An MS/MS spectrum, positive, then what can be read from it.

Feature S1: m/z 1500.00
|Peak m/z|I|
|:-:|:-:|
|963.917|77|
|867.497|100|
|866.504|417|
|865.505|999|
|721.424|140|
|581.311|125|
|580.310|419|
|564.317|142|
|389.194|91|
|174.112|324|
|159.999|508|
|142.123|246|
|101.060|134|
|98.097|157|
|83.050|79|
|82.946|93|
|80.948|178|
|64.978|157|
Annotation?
Fragments with one fitting formula: 174.112 C8H16NO3+, 142.123 C8H16NO+, 101.060 C5H9O2+, 98.097 C6H12N+, 83.050 C5H7O+. It comes off at 231 s.

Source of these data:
Mass spectrometer: Q Exactive HF
Preparation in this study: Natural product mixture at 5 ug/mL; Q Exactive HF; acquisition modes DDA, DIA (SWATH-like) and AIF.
Method: data-independent acquisition (DIA/SWATH), Q Exactive HF
Material: mixture of natural product standards
Dose: 5 ug/mL
Run type: standard
Data set: DDA, DIA and AIF comparison of a mixture of Natural Products.
